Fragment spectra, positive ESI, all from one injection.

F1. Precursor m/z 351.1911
strong (>30%): 164.0719 182.0815 [C9H12NO3+]
medium (5-30%): 124.0755 [C7H10NO+] 136.0739 165.0755 171.0671 175.1487 [C13H19+] 183.0775 260.2082 332.2617 335.2350 349.2010
weak (<5%): 89.0599 109.0638 112.0765 [C6H10NO+] 124.1484 166.9922 189.1126 [C9H17O4+] 190.0926 212.1396 215.0231 217.1068 [C10H17O5+] 218.1205 219.0624 224.0942 227.1469 257.0576 277.2237
Which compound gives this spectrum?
Best ion formula, uncertain: C18H27N2O5+. Retention 201 s.

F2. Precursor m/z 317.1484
strong (>30%): 149.0598 [C9H9O2+]
medium (5-30%): 105.0328 [C7H5O+] 107.0486 [C7H7O+] 133.0641 [C9H9O+] 150.0632 187.1105 229.1332 [C14H17N2O+] 257.1273 [C15H17N2O2+] 271.1414 279.1388 289.1552 [C16H21N2O3+] 299.1408 317.1495 [C17H21N2O4+ precursor]
weak (<5%): 108.0540 272.1481 300.1422
What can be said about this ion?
C17H21N2O4+; most likely C17H20N2O4 as [M+H]+. No structure assigned. Retention 203 s.

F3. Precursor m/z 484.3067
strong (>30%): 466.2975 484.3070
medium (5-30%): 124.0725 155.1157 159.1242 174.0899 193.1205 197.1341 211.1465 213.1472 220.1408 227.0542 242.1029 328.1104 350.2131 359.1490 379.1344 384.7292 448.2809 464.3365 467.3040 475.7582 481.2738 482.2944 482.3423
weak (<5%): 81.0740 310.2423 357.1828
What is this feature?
Composition C29H42NO5+; not identified further. This scan alone may not settle the call. Retention 222 s.

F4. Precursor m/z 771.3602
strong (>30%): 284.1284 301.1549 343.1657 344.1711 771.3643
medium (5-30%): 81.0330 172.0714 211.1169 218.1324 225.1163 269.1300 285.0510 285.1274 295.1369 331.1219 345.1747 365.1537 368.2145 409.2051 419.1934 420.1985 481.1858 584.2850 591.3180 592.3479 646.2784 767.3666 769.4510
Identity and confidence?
Fragments with one fitting formula: 172.0714 C6H10N3O3+. No formula scored well. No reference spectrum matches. Retention 227 s.

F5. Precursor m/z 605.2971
strong (>30%): 365.1356 [C17H21N2O7+]
medium (5-30%): 148.0772 166.0876 180.1027 [C10H14NO2+] 261.1074 [C10H17N2O6+] 262.1170 287.1380 [C16H19N2O3+] 289.1546 [C16H21N2O3+] 291.1689 [C16H23N2O3+] 299.1364 301.1536 [C17H21N2O3+] 303.1704 [C17H23N2O3+] 304.1715 305.1484 [C16H21N2O4+] 317.1468 366.1418 468.2192 [C30H30NO4+] 480.1234 605.3006 [C33H41N4O7+ precursor]
weak (<5%): 124.0700 179.1878 217.1357 272.1516 302.1613 [C14H24NO6+] 366.1015 367.1713 451.2029 480.2075
What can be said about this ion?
Best ion formula, uncertain: C33H41N4O7+. Class: Tetrapyrroles and derivatives. Retention 236 s.

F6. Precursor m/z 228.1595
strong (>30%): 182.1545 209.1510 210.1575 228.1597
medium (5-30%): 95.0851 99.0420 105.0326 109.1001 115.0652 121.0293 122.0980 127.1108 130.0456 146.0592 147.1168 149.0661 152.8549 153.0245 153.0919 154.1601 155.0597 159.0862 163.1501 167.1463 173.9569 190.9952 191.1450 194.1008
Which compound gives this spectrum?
Composition C12H22NO3+; not identified further. Retention 244 s.

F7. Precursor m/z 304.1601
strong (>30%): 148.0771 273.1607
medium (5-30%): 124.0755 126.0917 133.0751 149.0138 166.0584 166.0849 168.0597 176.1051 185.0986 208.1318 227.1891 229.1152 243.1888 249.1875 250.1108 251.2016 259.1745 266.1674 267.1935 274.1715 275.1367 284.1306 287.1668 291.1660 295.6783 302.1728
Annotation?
Fragments with one fitting formula: 126.0917 C7H12NO+. No formula scored well. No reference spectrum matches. Retention 246 s.

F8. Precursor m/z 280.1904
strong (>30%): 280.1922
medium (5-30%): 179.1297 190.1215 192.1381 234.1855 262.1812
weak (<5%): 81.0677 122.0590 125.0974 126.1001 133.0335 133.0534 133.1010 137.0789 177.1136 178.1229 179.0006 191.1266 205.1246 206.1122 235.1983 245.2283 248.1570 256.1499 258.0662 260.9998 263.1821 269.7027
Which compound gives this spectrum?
Composition C16H26NO3+; not identified further. Retention 247 s.

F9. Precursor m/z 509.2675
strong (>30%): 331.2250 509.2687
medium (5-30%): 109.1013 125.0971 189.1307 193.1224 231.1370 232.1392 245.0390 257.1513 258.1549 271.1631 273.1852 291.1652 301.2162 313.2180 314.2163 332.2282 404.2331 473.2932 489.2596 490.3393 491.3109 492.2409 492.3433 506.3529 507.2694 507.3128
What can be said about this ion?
Precursor loses NH3 to 492.2409, HF to 489.2596. Fragments with one fitting formula: 109.1013 C8H13+. No formula scored well. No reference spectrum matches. Retention 263 s.

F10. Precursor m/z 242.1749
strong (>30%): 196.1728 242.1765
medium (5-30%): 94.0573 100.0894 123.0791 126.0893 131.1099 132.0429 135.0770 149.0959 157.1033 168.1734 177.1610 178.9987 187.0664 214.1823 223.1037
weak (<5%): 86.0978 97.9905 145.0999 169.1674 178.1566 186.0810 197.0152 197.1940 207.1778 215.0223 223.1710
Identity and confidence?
Best ion formula, uncertain: C13H24NO3+. Another ion of the same compound would help confirm this. Retention 268 s.

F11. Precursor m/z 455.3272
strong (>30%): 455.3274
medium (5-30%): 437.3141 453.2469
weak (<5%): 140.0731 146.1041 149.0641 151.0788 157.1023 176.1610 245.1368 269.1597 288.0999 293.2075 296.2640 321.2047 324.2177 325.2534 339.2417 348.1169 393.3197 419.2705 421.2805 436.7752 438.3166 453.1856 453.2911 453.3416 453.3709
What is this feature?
Best ion formula, uncertain: C28H43N2O3+. This scan alone may not settle the call. Retention 286 s.

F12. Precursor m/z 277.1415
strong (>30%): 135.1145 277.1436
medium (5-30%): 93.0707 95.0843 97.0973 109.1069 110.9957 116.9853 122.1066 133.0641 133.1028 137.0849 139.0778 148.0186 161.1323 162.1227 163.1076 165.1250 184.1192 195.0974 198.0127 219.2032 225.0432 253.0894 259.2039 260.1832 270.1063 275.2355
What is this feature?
Fragments with one fitting formula: 161.1323 C12H17+, 93.0707 C7H9+. No formula scored well. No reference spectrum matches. Retention 288 s.

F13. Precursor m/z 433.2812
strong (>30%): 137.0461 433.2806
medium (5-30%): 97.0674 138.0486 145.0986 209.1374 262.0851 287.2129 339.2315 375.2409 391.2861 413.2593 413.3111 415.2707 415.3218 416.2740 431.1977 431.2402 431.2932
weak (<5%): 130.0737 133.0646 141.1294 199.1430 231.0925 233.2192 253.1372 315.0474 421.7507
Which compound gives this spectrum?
Precursor loses H2O to 415.2707. Formula candidates: C23H37N4O4+ 0.19. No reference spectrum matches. Retention 290 s.

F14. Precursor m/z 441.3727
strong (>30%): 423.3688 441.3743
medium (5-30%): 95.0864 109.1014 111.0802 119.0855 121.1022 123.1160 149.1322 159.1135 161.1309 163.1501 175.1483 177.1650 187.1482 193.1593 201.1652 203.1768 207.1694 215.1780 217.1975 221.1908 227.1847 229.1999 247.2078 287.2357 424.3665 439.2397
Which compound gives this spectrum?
Best ion formula, uncertain: C30H49O2+. May be an in-source fragment. Retention 302 s.

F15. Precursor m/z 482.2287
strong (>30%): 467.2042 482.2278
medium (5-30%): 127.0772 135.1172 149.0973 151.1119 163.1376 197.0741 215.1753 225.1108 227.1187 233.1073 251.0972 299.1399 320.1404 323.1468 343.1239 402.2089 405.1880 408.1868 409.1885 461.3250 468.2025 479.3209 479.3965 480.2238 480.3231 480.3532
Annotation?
Fragments with one fitting formula: 151.1119 C10H15O+, 135.1172 C10H15+. No formula scored well. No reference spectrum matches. Retention 307 s.

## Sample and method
Source: Homo sapiens
Acquired on: maXis
Sample metadata: material: feces
Project: Danone fermentation study
Keywords: fecal, fermentation, fermented foods
